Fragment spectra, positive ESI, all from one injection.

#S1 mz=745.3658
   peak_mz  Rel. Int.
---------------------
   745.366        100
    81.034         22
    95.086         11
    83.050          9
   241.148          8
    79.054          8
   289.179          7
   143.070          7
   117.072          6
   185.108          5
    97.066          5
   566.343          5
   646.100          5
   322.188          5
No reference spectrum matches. Formula: undetermined. Eluted at 10.4 min.

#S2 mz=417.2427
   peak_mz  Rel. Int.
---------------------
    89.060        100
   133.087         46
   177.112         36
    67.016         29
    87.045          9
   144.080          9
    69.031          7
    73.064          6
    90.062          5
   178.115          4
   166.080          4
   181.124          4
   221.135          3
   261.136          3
Probably not a sample metabolite as such: magnesium adduct ion, MgC13H37N4O9+. Eluted at 10.4 min.

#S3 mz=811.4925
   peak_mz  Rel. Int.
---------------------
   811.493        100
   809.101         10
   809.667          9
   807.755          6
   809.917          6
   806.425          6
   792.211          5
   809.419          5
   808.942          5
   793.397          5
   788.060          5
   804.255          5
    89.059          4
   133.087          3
Ion formula probably C36H75O19+. This ion alone may not settle the call. Eluted at 10.5 min.

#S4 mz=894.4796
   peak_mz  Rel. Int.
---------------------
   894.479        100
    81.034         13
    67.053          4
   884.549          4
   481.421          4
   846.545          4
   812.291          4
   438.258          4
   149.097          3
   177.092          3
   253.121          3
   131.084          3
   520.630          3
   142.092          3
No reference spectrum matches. Formula: undetermined. Eluted at 10.6 min.

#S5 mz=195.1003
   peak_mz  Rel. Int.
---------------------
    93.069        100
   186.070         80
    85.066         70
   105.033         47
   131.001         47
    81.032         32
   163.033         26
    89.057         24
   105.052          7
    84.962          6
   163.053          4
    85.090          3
Ion formula probably C9H16NaO3+. Eluted at 10.7 min.

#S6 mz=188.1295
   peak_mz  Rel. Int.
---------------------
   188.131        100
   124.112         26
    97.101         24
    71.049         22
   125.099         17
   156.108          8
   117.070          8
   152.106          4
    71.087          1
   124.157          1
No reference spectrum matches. Formula candidates: C9H18NO3+ 0.66. Top candidate: [M+H]+ of C9H17NO3. Assuming C9H18NO3+: main product ions: 124.112 C8H14N+, 117.070 C9H9+, 97.101 C7H13+, 71.049 C4H7O+. Neutral losses: CH2O2 + H2O to 124.112. Eluted at 10.7 min.

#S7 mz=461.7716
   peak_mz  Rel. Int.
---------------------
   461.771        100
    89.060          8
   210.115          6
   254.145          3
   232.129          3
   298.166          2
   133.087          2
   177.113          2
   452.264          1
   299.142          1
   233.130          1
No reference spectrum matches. Formula: undetermined. Eluted at 10.8 min.

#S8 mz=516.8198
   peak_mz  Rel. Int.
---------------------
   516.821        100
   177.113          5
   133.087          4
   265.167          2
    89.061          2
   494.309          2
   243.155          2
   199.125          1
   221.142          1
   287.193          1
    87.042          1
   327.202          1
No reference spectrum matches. Formula: undetermined. Eluted at 11.2 min.

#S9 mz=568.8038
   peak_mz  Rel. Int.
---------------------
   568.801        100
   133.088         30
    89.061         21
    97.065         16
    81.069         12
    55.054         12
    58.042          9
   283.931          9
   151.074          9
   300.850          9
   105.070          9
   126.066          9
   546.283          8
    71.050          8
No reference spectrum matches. Formula: undetermined. Eluted at 11.4 min.

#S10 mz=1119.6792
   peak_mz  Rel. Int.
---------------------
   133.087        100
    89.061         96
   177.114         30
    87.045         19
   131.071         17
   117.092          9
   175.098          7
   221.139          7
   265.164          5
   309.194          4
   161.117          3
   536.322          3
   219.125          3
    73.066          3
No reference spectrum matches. Formula: undetermined. Eluted at 11.4 min.

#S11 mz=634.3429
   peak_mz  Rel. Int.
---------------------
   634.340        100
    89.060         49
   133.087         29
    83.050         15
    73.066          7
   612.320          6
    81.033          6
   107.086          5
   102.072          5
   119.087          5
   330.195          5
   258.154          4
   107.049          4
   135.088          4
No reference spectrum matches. Formula: undetermined. Eluted at 11.6 min.

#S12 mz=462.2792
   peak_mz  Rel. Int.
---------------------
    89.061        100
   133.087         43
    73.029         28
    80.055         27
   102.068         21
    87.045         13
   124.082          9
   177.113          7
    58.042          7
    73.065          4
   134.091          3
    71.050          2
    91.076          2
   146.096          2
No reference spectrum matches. Formula: undetermined. Eluted at 11.9 min.

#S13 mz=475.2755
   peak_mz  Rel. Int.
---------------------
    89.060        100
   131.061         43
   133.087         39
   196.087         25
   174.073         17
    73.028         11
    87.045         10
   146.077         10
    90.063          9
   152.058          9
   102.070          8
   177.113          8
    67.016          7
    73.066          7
Likely formula C20H42O12 ([M+H]+, ion C20H43O12+). Eluted at 12.0 min.

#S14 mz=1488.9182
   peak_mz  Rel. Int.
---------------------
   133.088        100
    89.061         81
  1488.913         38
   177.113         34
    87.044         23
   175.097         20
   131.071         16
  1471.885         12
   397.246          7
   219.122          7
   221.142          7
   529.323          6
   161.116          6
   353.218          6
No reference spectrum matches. Formula: undetermined. Neutral losses: NH3 to 1471.885. Eluted at 12.1 min.

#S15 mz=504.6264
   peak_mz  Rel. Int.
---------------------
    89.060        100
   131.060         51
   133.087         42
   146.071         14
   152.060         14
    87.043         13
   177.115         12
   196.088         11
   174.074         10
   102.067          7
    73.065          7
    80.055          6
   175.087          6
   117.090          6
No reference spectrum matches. Formula: undetermined. Eluted at 12.1 min.

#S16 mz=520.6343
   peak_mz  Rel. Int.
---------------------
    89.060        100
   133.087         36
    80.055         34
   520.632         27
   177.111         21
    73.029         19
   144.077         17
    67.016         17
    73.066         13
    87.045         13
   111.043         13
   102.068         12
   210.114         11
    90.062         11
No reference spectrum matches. Formula: undetermined. Eluted at 12.2 min.

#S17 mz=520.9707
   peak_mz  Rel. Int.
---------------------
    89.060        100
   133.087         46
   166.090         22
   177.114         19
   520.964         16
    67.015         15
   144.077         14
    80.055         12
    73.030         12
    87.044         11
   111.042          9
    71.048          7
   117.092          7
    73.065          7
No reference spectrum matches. Formula: undetermined. Eluted at 12.2 min.

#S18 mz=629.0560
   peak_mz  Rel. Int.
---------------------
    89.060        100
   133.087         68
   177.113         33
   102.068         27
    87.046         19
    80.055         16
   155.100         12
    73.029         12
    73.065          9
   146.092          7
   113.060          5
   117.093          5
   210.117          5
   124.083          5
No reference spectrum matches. Formula: undetermined. Eluted at 12.7 min.

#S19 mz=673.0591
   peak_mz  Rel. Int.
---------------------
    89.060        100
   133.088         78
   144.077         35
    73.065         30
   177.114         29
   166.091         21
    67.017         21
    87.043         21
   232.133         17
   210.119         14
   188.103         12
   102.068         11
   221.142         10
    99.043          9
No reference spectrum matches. Formula: undetermined. Eluted at 12.8 min.

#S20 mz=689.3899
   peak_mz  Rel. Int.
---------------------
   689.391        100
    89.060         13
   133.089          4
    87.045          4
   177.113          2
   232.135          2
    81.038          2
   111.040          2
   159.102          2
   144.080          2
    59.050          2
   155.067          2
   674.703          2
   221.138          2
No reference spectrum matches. Formula: undetermined. Eluted at 12.9 min.

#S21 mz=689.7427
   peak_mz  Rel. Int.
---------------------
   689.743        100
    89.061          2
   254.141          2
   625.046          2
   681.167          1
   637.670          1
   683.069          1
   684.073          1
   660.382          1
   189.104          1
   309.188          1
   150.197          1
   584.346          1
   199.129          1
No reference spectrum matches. Formula: undetermined. Eluted at 12.9 min.

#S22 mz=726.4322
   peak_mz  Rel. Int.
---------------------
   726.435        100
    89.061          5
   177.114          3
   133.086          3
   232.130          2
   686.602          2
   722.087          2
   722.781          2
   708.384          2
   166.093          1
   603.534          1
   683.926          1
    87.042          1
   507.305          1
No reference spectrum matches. Formula: undetermined. Eluted at 13.0 min.

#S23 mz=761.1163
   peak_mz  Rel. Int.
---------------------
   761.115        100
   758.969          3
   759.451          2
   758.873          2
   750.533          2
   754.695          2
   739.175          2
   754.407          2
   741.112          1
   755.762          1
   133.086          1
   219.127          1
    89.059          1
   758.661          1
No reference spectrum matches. Formula: undetermined. Eluted at 13.1 min.

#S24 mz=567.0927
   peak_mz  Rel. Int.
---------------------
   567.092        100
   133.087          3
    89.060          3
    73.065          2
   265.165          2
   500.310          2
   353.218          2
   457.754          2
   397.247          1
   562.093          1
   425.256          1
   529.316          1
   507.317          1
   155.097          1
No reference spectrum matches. Formula: undetermined. Eluted at 13.1 min.

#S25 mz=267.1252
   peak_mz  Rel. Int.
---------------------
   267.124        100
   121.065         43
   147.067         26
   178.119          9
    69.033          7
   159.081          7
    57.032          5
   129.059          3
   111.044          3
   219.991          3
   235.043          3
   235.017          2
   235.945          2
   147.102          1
Ion formula C14H19O5+; adduct and structure open. A better scan would help confirm this. Eluted at 13.3 min.
Chance of each structure for C14H20O6 [M+H-H2O]+: Cc1ccc(C2OC(CO)C(O)C(C(O)CO)O2)cc1 (0.05) | Cc1ccc(C2OCC(O)C(C(O)C(O)CO)O2)cc1 (0.05) | not listed (0.90)
Fragment ions: 69.033 = C4H5O+ | 111.044 = C6H7O2+ | 121.065 = C8H9O+ | 147.067 = C6H11O4+ | 159.081 = C11H11O+ | 267.124 = C14H19O5+ (precursor)

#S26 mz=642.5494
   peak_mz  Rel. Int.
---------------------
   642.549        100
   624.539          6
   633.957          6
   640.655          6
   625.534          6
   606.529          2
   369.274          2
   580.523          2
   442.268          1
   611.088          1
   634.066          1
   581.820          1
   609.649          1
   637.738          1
Ion formula probably C41H72NO4+. Eluted at 13.7 min.

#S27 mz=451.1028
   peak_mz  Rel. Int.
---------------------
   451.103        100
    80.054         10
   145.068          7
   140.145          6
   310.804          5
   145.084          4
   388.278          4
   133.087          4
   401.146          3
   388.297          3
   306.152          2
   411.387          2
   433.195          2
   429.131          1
Ion formula probably C22H20NaO9+. This ion alone may not settle the call. Eluted at 13.8 min.

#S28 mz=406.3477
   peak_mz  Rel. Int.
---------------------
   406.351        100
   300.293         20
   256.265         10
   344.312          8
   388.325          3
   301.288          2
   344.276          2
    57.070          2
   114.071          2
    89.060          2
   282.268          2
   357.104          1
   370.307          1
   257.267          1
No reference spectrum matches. Formula: undetermined. Eluted at 13.9 min.

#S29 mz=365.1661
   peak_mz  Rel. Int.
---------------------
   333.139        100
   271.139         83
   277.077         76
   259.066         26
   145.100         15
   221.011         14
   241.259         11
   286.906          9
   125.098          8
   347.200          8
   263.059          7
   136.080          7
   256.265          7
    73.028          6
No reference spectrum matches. Formula: undetermined. Neutral losses: CH4O to 333.139. Eluted at 13.9 min.

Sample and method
Source: Mus musculus
Acquired on: 6545 Q-TOF LC/MS
Latitude and longitude as deposited: 40.00 N, 83.02 W
Extract: chloroform-methanol-water (1:3:1)
Health: ARDS model
Material: bronchoalveolar lavage fluid
Treatment: sham (no EV treatment)
Dataset: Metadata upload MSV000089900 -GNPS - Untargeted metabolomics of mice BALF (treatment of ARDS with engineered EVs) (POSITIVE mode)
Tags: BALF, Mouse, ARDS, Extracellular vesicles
